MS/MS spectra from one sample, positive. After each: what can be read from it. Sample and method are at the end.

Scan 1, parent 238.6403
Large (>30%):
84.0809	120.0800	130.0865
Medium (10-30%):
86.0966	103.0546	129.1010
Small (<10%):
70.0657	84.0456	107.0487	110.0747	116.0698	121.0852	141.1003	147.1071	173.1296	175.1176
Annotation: No formula scored well. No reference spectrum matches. It comes off at 0.7 min.

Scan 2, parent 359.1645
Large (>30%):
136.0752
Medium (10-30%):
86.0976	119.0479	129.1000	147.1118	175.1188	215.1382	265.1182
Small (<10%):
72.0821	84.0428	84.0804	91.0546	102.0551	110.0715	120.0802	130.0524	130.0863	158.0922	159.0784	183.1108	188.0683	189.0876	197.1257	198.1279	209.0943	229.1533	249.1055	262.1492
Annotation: By mass alone: 147.1118 C6H15N2O2+, 136.0752 C8H10NO+, 102.0551 C4H8NO2+, 91.0546 C7H7+, 84.0804 C5H10N+. No formula scored well. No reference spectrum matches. It comes off at 2.2 min.

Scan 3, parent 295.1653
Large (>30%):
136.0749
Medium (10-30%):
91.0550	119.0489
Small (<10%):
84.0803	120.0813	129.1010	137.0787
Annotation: Likely H-Tyr-Ile-OH, CCC(C)C(NC(=O)C(N)Cc1ccc(O)cc1)C(=O)O or a close isomer (C15H22N2O4, [M+H]+). A better scan would help confirm this. It comes off at 2.3 min.
Structure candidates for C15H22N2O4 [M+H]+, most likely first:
- H-Tyr-Ile-OH, CCC(C)C(NC(=O)C(N)Cc1ccc(O)cc1)C(=O)O (29%)
- H-Tyr-Leu-OH, CC(C)CC(NC(=O)C(N)Cc1ccc(O)cc1)C(=O)O (15%)
- H-Leu-Tyr-OH, CC(C)CC(N)C(=O)NC(Cc1ccc(O)cc1)C(=O)O (3%)
- not listed (53%)

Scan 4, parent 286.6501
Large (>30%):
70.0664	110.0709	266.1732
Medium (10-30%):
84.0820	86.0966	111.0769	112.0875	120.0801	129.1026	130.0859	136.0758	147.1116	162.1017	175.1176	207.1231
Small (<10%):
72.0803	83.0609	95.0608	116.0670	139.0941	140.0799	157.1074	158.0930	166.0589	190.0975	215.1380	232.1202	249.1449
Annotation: By mass alone: 86.0966 C5H12N+, 83.0609 C4H7N2+, 72.0803 C4H10N+. No formula scored well. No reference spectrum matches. It comes off at 2.8 min.

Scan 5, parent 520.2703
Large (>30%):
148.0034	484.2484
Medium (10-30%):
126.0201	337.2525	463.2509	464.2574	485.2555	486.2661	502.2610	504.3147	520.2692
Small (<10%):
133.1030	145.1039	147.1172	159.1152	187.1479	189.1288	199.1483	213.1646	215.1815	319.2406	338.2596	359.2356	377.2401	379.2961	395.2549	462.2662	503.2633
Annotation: Losses from the precursor: 2 H2O to 484.2484. Ion C26H43NNaO6S+, likely [M+Na]+ of C26H43NO6S; structure open. It comes off at 4.7 min.

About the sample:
Organism: Mus musculus
Mass spectrometer: impact
Method: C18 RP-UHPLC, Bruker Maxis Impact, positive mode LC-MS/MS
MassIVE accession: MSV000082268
